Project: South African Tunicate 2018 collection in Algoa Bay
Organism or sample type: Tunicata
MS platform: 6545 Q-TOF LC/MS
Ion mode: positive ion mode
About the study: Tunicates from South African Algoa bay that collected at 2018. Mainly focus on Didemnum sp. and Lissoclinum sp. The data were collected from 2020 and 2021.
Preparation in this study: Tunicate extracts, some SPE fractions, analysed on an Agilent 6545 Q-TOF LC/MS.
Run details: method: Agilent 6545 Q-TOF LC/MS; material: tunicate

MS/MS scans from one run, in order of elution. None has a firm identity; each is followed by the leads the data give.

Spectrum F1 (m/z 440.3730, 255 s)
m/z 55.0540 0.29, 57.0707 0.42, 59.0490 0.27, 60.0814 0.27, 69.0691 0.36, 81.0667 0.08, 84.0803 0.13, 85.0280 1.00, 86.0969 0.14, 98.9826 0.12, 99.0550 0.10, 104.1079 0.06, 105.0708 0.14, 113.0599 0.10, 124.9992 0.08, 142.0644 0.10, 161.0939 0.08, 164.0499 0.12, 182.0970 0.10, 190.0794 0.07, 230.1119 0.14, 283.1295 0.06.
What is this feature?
Tentative composition C26H50NO4+. Confidence 0.86.
Peak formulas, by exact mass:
- 142.0644 C10H8N+
- 113.0599 C6H9O2+
- 104.1079 C5H14NO+
- 86.0969 C5H12N+
- 85.0280 C4H5O2+
- 84.0803 C5H10N+
- 69.0691 C5H9+
- 60.0814 C3H10N+
- 59.0490 C3H7O+
- 57.0707 C4H9+
- 55.0540 C4H7+

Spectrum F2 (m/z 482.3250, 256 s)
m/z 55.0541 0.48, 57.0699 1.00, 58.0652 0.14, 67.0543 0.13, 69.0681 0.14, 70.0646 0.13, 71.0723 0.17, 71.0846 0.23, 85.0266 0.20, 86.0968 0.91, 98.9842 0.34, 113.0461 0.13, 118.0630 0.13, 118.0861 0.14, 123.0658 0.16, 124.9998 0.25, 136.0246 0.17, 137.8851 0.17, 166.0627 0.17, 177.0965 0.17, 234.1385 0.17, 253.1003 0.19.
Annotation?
Formula candidates: C23H49NO7P+, score 0.45. Small ions: 118.0861 C5H12NO2+, 86.0968 C5H12N+, 71.0846 C5H11+, 70.0646 C4H8N+, 67.0543 C5H7+, 58.0652 C3H8N+, 57.0699 C4H9+, 55.0541 C4H7+. Commonly read as 86.0968 (leucine or isoleucine immonium), though other structures fit.

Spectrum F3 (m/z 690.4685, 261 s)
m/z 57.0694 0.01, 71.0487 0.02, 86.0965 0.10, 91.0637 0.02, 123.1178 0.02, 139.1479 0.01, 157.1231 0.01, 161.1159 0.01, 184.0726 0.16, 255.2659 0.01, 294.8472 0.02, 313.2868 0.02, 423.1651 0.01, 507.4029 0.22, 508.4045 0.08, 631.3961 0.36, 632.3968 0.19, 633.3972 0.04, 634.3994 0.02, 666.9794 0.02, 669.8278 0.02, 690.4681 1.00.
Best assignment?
Neutral losses: C3H9N to 631.3961. Small ions: 86.0965 C5H12N+.

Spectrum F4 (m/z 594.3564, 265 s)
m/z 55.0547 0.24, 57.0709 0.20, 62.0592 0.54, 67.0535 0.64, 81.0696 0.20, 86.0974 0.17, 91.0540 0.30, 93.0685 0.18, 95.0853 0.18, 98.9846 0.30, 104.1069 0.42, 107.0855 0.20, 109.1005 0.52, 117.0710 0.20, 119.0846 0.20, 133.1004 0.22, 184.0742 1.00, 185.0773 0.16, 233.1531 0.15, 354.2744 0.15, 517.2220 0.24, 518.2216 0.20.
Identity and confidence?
Formula candidates: C32H53NO7P+, score 0.32. Small ions: 133.1004 C10H13+, 119.0846 C9H11+, 109.1005 C8H13+, 107.0855 C8H11+, 104.1069 C5H14NO+, 95.0853 C7H11+, 91.0540 C7H7+, 81.0696 C6H9+, 67.0535 C5H7+, 62.0592 C2H8NO+, 55.0547 C4H7+. Commonly read as 104.1069 (choline), 91.0540 (benzyl or tropylium), though other structures fit.

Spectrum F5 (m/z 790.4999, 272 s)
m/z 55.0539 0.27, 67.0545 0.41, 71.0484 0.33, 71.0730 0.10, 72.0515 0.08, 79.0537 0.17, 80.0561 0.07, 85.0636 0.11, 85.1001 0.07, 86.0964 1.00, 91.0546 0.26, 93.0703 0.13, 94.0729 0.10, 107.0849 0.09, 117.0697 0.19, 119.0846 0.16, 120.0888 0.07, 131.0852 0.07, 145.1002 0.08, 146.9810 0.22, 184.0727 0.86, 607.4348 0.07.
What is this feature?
Tentative composition C42H74NNaO9P+. This scan alone may not settle the call. Confidence 0.72.
Peak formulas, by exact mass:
- 146.9810 C2H5NaO4P+
- 145.1002 C11H13+
- 131.0852 C10H11+
- 119.0846 C9H11+
- 117.0697 C9H9+
- 107.0849 C8H11+
- 93.0703 C7H9+
- 91.0546 C7H7+
- 86.0964 C5H12N+
- 79.0537 C6H7+
- 71.0484 C4H7O+
- 67.0545 C5H7+
- 55.0539 C4H7+

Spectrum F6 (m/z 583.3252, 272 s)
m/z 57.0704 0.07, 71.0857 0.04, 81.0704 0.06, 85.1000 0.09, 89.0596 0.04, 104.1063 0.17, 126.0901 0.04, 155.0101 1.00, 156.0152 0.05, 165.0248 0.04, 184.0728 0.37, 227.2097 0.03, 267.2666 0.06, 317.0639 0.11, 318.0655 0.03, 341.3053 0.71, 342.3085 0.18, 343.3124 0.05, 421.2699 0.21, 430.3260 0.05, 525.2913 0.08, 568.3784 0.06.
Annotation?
Neutral losses: C6H10O5 to 421.2699. Small ions: 104.1063 C5H14NO+, 81.0704 C6H9+, 57.0704 C4H9+. Commonly read as 104.1063 (choline), though other structures fit.

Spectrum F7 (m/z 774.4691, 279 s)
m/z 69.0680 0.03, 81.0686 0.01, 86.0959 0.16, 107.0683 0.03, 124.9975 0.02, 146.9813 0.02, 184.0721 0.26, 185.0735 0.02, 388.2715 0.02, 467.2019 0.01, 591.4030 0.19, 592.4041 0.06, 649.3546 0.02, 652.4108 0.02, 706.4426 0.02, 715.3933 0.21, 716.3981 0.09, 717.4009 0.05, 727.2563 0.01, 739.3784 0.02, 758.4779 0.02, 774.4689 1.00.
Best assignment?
Neutral losses: C3H9N to 715.3933. Small ions: 86.0959 C5H12N+.

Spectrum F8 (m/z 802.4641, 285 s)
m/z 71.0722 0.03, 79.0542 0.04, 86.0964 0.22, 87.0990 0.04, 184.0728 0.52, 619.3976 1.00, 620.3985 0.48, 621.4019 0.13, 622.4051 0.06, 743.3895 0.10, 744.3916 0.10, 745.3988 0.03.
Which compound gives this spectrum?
Probably PS 36:6, C42H70NO10P, as [M+Na]+. This ion alone may not settle the call. Confidence 0.82.
Peak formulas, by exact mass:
- 743.3895 C39H61NaO10P+ loss of C3H9N
- 86.0964 C5H12N+

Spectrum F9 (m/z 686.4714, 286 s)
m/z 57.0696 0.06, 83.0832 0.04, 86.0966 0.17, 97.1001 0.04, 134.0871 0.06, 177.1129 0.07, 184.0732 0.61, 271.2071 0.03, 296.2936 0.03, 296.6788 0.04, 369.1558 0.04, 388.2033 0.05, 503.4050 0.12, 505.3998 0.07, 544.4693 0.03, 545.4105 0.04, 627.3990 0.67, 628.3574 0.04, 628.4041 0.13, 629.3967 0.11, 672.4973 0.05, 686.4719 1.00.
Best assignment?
Tentative composition C35H70NNaO8P+. Class: Glycerophospholipids. Confidence 0.74.
Peak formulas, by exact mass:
- 686.4719 C35H70NNaO8P+ precursor
- 627.3990 C32H61NaO8P+ loss of C3H9N
- 544.4693 C33H63NNaO3+ loss of C2H7O5P
- 503.4050 C30H56NaO4+ loss of C5H14NO4P
- 296.2936 C19H38NO+
- 97.1001 C7H13+
- 86.0966 C5H12N+
- 57.0696 C4H9+

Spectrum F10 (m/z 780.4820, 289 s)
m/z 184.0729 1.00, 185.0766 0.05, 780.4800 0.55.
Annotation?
Probably PS 36:6, C42H70NO10P, as [M+H]+. Confidence 0.88.

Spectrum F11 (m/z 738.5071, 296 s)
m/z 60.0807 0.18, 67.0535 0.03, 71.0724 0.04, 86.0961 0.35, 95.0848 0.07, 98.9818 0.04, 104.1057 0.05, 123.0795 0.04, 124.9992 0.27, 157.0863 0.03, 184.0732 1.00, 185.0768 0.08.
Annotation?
Composition C41H73NO8P+; not identified further. This scan alone may not settle the call. Confidence 0.97.
Peak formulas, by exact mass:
- 124.9992 C2H6O4P+
- 95.0848 C7H11+
- 86.0961 C5H12N+
- 60.0807 C3H10N+

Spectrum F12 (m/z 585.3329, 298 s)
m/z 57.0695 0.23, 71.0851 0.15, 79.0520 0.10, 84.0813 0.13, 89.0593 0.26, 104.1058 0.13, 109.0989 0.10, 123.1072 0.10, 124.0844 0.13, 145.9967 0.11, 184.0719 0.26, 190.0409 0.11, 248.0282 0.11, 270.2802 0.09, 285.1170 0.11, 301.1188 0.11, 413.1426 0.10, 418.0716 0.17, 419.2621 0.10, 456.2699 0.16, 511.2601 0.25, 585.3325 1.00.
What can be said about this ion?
Small ions: 89.0593 C4H9O2+, 84.0813 C5H10N+, 71.0851 C5H11+, 57.0695 C4H9+. Commonly read as 89.0593 (polyethylene glycol unit), 84.0813 (lysine or pipecolate immonium), though other structures fit.

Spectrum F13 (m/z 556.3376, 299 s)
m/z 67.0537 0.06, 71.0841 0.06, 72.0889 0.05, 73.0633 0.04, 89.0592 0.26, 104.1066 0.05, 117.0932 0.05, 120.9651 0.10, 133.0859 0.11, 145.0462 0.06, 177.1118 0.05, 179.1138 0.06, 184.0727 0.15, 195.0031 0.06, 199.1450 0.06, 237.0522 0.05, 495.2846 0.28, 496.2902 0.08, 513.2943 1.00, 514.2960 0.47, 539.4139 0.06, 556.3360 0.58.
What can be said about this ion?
A weak lead: LPE 22:2, C27H52NO7P, [M+Na]+. Confidence 0.54.
Peak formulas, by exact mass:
- 556.3360 C27H52NNaO7P+ precursor
- 513.2943 C25H47NaO7P+ loss of C2H5N
- 495.2846 C25H45NaO6P+ loss of C2H7NO
- 195.0031 C3H9NaO6P+
- 145.0462 C4H10NaO4+
- 104.1066 C5H14NO+
- 67.0537 C5H7+

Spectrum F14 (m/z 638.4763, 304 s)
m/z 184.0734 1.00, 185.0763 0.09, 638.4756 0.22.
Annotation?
A weak lead: PC O-25:0;O, C33H68NO8P, [M+H]+. Confidence 0.87.

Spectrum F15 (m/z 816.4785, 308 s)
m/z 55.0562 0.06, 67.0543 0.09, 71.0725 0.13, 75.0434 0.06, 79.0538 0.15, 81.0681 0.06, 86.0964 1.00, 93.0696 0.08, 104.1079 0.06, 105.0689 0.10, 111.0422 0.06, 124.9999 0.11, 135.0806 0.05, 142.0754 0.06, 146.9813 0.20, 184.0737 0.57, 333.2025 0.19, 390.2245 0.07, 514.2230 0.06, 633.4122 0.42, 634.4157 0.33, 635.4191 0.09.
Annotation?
A weak lead: PS 37:6, C43H72NO10P, [M+Na]+. This ion alone may not settle the call. Confidence 0.66.
Peak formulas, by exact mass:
- 333.2025 C18H30NaO4+
- 146.9813 C2H5NaO4P+
- 135.0806 C9H11O+
- 111.0422 C4H8NaO2+
- 105.0689 C8H9+
- 93.0696 C7H9+
- 86.0964 C5H12N+
- 79.0538 C6H7+
- 75.0434 C3H7O2+
- 67.0543 C5H7+
